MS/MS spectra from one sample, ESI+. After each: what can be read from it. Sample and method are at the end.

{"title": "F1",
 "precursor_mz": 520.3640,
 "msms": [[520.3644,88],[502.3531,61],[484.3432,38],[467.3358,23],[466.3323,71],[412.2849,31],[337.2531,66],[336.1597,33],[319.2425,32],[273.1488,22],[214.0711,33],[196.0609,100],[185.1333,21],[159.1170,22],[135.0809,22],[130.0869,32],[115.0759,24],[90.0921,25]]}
Ion formula probably C30H50NO6+. This scan alone may not settle the call. Estimated probability 0.68. It comes off at 8.4 min.
Assigned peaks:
90.0921: C4H12NO+
115.0759: C6H11O2+
130.0869: C6H12NO2+
135.0809: C9H11O+
159.1170: C12H15+
185.1333: C14H17+
196.0609: C9H10NO4+
214.0711: C9H12NO5+
273.1488: C17H21O3+
336.1597: C18H24O6+•
412.2849: C23H40O6+•
466.3323: C30H44NO3+ (loss of 3 H2O)
484.3432: C30H46NO4+ (loss of 2 H2O)
502.3531: C30H48NO5+ (loss of H2O)
520.3644: C30H50NO6+ precursor

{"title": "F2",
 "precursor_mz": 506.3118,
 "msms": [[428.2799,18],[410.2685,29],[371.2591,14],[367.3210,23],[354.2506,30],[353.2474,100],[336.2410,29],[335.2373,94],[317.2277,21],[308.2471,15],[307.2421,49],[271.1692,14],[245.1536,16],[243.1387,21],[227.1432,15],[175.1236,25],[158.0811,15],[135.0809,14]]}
C28H44NO7+; most likely C28H43NO7 as [M+H]+. No structure assigned. Likely class: Steroids and steroid derivatives. This scan alone may not settle the call. Estimated probability 0.79. It comes off at 8.4 min.
Assigned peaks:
135.0809: C9H11O+
158.0811: C7H12NO3+
227.1432: C16H19O+
243.1387: C16H19O2+
245.1536: C16H21O2+
271.1692: C18H23O2+
307.2421: C23H31+
353.2474: C24H33O2+
371.2591: C24H35O3+
410.2685: C26H36NO3+ (loss of C2H8O4)
428.2799: C26H38NO4+ (loss of C2H6O3)

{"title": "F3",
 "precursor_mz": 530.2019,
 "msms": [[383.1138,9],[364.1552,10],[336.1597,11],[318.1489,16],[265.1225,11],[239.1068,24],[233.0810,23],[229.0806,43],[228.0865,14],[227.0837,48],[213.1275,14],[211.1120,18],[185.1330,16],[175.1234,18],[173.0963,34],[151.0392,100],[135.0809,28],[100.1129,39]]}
Ion formula probably C27H32NO10+. Estimated probability 0.59. It comes off at 8.5 min.
Assigned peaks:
100.1129: C6H14N+
135.0809: C9H11O+
151.0392: C8H7O3+
173.0963: C12H13O+
185.1330: C14H17+
211.1120: C15H15O+
213.1275: C15H17O+
233.0810: C13H13O4+
239.1068: C16H15O2+
265.1225: C18H17O2+
318.1489: C21H20NO2+
336.1597: C21H22NO3+
364.1552: C22H22NO4+
383.1138: C21H19O7+

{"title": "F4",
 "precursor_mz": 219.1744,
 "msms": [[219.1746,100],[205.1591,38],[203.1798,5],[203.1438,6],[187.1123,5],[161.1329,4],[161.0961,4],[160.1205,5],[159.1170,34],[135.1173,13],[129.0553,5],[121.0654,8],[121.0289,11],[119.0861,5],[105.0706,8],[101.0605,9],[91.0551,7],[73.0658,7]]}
Ion formula probably C15H23O+. Estimated probability 0.78. It comes off at 8.5 min.
Assigned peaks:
73.0658: C4H9O+
91.0551: C7H7+
105.0706: C8H9+
119.0861: C9H11+
121.0654: C8H9O+ (loss of C7H14)
135.1173: C10H15+ (loss of C5H8O)
159.1170: C12H15+ (loss of C3H8O)
161.0961: C11H13O+ (loss of C4H10)
161.1329: C12H17+ (loss of C3H6O)
203.1438: C14H19O+ (loss of CH4)
205.1591: C14H21O+ (loss of CH2)
219.1746: C15H23O+ precursor

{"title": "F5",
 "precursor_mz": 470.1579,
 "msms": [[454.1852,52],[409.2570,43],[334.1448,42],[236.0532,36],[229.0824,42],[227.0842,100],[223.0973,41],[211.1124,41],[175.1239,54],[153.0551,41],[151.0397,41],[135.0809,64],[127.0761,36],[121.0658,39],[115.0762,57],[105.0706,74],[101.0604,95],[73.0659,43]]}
By mass alone: 127.0761 C7H11O2+, 121.0658 C8H9O+, 115.0762 C6H11O2+, 105.0706 C8H9+, 101.0604 C5H9O2+, 73.0659 C4H9O+. Formula: undetermined. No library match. It comes off at 8.5 min.

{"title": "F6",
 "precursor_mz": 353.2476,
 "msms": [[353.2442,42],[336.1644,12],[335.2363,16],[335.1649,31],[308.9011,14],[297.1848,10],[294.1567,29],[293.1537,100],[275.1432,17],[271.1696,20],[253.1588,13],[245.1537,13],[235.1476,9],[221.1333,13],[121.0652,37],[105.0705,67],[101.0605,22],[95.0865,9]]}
By mass alone: 105.0705 C8H9+, 101.0605 C5H9O2+, 95.0865 C7H11+. Formula: undetermined. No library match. It comes off at 8.5 min.

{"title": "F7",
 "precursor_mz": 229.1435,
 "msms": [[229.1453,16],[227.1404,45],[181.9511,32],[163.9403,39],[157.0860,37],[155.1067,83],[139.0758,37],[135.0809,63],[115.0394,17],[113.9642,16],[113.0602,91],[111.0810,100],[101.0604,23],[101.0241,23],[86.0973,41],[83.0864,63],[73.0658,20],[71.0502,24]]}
Losses from the precursor: C6H10O4 to 83.0864. By mass alone: 115.0394 C5H7O3+, 101.0604 C5H9O2+, 101.0241 C4H5O3+, 86.0973 C5H12N+, 83.0864 C6H11+, 73.0658 C4H9O+, 71.0502 C4H7O+. Formula: undetermined. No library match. It comes off at 8.5 min.

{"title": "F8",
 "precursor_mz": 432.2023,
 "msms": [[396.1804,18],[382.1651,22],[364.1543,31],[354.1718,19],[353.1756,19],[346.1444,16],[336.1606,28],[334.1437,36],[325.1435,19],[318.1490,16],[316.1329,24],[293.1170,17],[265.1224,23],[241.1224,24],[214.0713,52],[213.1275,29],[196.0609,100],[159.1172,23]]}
Likely calcium adduct ion: CaC17H34N3O7+. Estimated probability 0.56. It comes off at 8.5 min.

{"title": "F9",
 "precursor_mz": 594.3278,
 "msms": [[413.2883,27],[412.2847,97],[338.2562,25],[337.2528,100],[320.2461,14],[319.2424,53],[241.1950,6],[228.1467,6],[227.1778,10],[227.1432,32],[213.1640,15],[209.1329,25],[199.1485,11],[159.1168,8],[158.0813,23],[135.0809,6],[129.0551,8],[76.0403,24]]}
By mass alone: 159.1168 C12H15+, 76.0403 C2H6NO2+. Formula: undetermined. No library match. It comes off at 8.6 min.

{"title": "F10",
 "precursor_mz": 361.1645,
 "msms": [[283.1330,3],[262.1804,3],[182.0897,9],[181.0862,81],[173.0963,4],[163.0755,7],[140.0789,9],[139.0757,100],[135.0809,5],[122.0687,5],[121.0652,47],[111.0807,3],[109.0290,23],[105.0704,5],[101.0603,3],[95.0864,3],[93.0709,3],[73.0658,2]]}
Ion formula probably C20H25O6+. Estimated probability 0.65. It comes off at 8.6 min.
Assigned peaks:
105.0704: C8H9+
109.0290: C6H5O2+
121.0652: C8H9O+
135.0809: C9H11O+
139.0757: C8H11O2+
163.0755: C10H11O2+
181.0862: C10H13O3+

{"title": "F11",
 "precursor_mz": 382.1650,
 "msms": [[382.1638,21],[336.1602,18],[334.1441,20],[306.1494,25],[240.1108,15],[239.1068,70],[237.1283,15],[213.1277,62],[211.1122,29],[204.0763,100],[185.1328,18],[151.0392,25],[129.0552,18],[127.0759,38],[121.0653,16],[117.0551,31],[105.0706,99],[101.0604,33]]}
Ion formula probably C22H24NO5+. Estimated probability 0.82. It comes off at 8.6 min.
Assigned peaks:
101.0604: C5H9O2+
105.0706: C8H9+
117.0551: C5H9O3+
121.0653: C8H9O+
127.0759: C7H11O2+
129.0552: C6H9O3+
151.0392: C8H7O3+
185.1328: C14H17+
211.1122: C15H15O+
213.1277: C15H17O+
237.1283: C17H17O+
239.1068: C16H15O2+
306.1494: C20H20NO2+ (loss of C2H4O3)
334.1441: C21H20NO3+ (loss of CH4O2)
336.1602: C21H22NO3+ (loss of CH2O2)
382.1638: C22H24NO5+ precursor

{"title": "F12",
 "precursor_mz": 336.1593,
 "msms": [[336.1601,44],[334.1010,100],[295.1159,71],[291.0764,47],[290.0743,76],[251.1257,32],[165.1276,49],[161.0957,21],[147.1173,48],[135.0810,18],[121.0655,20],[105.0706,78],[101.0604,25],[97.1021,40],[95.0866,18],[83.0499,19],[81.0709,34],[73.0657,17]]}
Ion formula probably C21H22NO3+. This scan alone may not settle the call. Estimated probability 0.88. It comes off at 8.6 min.
Assigned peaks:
73.0657: C4H9O+
81.0709: C6H9+
83.0499: C5H7O+
95.0866: C7H11+
97.1021: C7H13+
101.0604: C5H9O2+
105.0706: C8H9+
121.0655: C8H9O+
135.0810: C9H11O+
147.1173: C11H15+
161.0957: C11H13O+
165.1276: C11H17O+
336.1601: C21H22NO3+ precursor

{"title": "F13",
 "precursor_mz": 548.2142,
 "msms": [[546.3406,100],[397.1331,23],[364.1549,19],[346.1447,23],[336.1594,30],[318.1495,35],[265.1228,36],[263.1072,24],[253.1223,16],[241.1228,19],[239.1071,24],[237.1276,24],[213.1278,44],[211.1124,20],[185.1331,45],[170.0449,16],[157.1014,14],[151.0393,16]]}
C27H34NO11+; most likely C27H33NO11 as [M+H]+. No structure assigned. Estimated probability 0.87. It comes off at 8.6 min.
Assigned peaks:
151.0393: C8H7O3+
157.1014: C12H13+
170.0449: C7H8NO4+
185.1331: C14H17+
211.1124: C15H15O+
213.1278: C15H17O+
237.1276: C17H17O+
239.1071: C16H15O2+
241.1228: C16H17O2+
253.1223: C17H17O2+
263.1072: C18H15O2+
265.1228: C18H17O2+
318.1495: C21H20NO2+
336.1594: C21H22NO3+
364.1549: C22H22NO4+
397.1331: C25H19NO4+•

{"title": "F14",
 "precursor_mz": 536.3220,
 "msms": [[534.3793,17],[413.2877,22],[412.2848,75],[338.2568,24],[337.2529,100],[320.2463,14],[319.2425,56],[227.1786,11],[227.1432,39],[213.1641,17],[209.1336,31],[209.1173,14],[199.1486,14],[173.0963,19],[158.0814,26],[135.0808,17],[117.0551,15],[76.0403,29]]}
By mass alone: 117.0551 C5H9O3+, 76.0403 C2H6NO2+. Formula: undetermined. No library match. It comes off at 8.6 min.

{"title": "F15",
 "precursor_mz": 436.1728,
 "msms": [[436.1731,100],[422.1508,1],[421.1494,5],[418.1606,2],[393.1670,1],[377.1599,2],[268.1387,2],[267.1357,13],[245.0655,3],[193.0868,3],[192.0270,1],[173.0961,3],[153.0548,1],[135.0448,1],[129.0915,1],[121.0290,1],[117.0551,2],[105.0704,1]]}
Ion formula probably C23H27NNaO6+. Estimated probability 0.51. It comes off at 8.7 min.
Assigned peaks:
105.0704: C8H9+
117.0551: C5H9O3+
121.0290: C7H5O2+
129.0915: C7H13O2+
135.0448: C8H7O2+
153.0548: C8H9O3+
173.0961: C12H13O+
192.0270: C7H7NNaO4+
193.0868: C11H13O3+
245.0655: C11H12NNaO4+•
267.1357: C16H20NaO2+
377.1599: C21H24NNaO4+•
393.1670: C22H26NaO5+ (loss of HNCO)
421.1494: C22H24NNaO6+•
436.1731: C23H27NNaO6+ precursor

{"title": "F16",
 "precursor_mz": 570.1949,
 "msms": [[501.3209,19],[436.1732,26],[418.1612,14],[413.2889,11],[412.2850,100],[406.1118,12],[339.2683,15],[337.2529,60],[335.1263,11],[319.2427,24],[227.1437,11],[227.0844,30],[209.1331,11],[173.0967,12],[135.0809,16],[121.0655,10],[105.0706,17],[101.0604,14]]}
C27H33NNaO11+; most likely C27H33NO11 as [M+Na]+. No structure assigned. Another ion of the same compound would help confirm this. Estimated probability 0.78. It comes off at 8.7 min.
Assigned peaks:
101.0604: C5H9O2+
105.0706: C8H9+
121.0655: C8H9O+
135.0809: C9H11O+
173.0967: C12H13O+
209.1331: C16H17+
227.1437: C16H19O+
335.1263: C19H20NaO4+
406.1118: C17H21NNaO9+
436.1732: C23H27NNaO6+

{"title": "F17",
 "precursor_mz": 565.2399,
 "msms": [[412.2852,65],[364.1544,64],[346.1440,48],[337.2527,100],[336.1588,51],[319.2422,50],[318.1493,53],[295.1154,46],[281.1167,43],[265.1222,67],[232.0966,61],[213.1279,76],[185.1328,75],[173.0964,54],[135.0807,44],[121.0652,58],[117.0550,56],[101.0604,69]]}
Ion formula probably C27H37N2O11+. Another ion of the same compound would help confirm this. Estimated probability 0.84. It comes off at 8.7 min.
Assigned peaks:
101.0604: C5H9O2+
117.0550: C5H9O3+
121.0652: C8H9O+
135.0807: C9H11O+
173.0964: C12H13O+
185.1328: C14H17+
213.1279: C15H17O+
232.0966: C13H14NO3+
265.1222: C18H17O2+
281.1167: C18H17O3+
295.1154: C10H19N2O8+
319.2422: C24H31+
336.1588: C21H22NO3+
337.2527: C24H33O+
346.1440: C19H22O6+•
364.1544: C19H24O7+•

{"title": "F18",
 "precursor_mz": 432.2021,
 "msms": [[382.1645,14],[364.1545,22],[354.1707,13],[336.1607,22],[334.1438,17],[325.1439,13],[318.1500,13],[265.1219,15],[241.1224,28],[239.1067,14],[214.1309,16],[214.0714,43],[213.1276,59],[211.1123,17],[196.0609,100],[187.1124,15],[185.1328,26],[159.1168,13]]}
Likely calcium adduct ion: CaC17H34N3O7+. Estimated probability 0.56. It comes off at 8.7 min.

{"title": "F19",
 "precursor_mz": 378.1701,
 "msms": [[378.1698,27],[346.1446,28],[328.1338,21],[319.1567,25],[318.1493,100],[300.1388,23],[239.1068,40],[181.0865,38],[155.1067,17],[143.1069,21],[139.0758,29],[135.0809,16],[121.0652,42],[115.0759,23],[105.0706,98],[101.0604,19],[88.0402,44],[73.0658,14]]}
Ion formula probably C23H24NO4+. Another ion of the same compound would help confirm this. Estimated probability 0.56. It comes off at 8.7 min.
Assigned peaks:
73.0658: C4H9O+
88.0402: C3H6NO2+
101.0604: C5H9O2+
105.0706: C8H9+
115.0759: C6H11O2+
121.0652: C8H9O+
135.0809: C9H11O+
139.0758: C8H11O2+
143.1069: C8H15O2+
155.1067: C9H15O2+
181.0865: C10H13O3+
239.1068: C16H15O2+
300.1388: C21H18NO+ (loss of C2H6O3)
318.1493: C21H20NO2+ (loss of C2H4O2)
319.1567: C21H21NO2+•
328.1338: C22H18NO2+ (loss of CH6O2)
346.1446: C22H20NO3+ (loss of CH4O)
378.1698: C23H24NO4+ precursor

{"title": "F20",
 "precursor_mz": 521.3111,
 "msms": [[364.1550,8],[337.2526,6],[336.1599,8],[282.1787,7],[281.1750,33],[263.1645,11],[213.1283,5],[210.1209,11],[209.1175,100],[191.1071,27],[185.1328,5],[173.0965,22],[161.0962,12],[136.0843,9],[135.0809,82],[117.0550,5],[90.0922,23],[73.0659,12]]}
C29H45O8+; most likely C29H44O8 as [M+H]+. No structure assigned. Likely class: Benzene and substituted derivatives. Estimated probability 0.86. It comes off at 8.8 min.
Assigned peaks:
73.0659: C4H9O+
117.0550: C5H9O3+
135.0809: C9H11O+
161.0962: C11H13O+
173.0965: C12H13O+
185.1328: C14H17+
191.1071: C12H15O2+
209.1175: C12H17O3+
213.1283: C15H17O+
263.1645: C16H23O3+
281.1750: C16H25O4+
337.2526: C24H33O+

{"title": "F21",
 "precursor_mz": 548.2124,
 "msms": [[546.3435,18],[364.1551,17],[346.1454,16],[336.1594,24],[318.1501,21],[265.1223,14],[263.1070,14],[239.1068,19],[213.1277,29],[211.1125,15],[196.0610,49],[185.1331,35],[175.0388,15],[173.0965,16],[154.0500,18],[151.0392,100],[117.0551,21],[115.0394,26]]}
C27H34NO11+; most likely C27H33NO11 as [M+H]+. No structure assigned. This scan alone may not settle the call. Estimated probability 0.80. It comes off at 8.8 min.
Assigned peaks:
115.0394: C5H7O3+
117.0551: C5H9O3+
151.0392: C8H7O3+
154.0500: C7H8NO3+
173.0965: C12H13O+
175.0388: C10H7O3+
185.1331: C14H17+
196.0610: C9H10NO4+
211.1125: C15H15O+
213.1277: C15H17O+
239.1068: C16H15O2+
263.1070: C18H15O2+
265.1223: C18H17O2+
318.1501: C21H20NO2+
336.1594: C21H22NO3+
364.1551: C22H22NO4+

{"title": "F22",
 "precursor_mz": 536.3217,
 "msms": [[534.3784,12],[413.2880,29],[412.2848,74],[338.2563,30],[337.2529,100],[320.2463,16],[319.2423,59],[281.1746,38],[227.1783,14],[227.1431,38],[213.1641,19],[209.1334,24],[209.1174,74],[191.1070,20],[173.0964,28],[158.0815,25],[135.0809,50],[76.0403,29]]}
Ion formula probably C29H46NO8+. Estimated probability 0.51. It comes off at 8.8 min.
Assigned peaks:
76.0403: C2H6NO2+
135.0809: C9H11O+
158.0815: C7H12NO3+
173.0964: C12H13O+
191.1070: C12H15O2+
209.1174: C12H17O3+
209.1334: C16H17+
213.1641: C16H21+
227.1431: C16H19O+
281.1746: C16H25O4+
337.2529: C24H33O+
412.2848: C26H38NO3+

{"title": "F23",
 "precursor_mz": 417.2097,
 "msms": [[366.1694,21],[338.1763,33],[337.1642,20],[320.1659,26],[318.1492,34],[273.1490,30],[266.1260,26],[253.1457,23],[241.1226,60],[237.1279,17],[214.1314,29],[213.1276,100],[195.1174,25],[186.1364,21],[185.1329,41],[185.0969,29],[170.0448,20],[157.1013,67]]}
Likely calcium adduct ion: CaC18H37N2O4S+. Estimated probability 0.62. It comes off at 8.8 min.

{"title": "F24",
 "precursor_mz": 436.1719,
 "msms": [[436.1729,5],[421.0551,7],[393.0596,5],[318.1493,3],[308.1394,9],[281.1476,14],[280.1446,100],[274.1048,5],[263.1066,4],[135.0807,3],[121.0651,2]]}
Ion formula probably C23H27NNaO6+. Another ion of the same compound would help confirm this. Estimated probability 0.86. It comes off at 8.8 min.
Assigned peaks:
274.1048: C13H17NNaO4+
280.1446: C17H21NaO2+•
436.1729: C23H27NNaO6+ precursor

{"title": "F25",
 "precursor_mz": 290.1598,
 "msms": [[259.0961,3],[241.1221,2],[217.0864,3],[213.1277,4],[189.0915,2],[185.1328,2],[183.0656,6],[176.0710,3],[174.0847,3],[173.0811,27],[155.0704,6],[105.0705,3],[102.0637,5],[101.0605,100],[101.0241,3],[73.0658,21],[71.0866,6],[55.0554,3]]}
C13H24NO6+; most likely C13H20O6 as [M+NH4]+. No structure assigned. Estimated probability 0.86. It comes off at 8.9 min.
Assigned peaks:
71.0866: C5H11+
73.0658: C4H9O+
101.0605: C5H9O2+
155.0704: C8H11O3+
173.0811: C8H13O4+

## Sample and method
Species: Fusarium fujikuroi
Mass spectrometer: Q Exactive
Treatment: unconditioned medium control
Material: culture extract
Medium: low-nitrogen ICI medium (6 mM NH4NO3)
Dataset: Fusarium
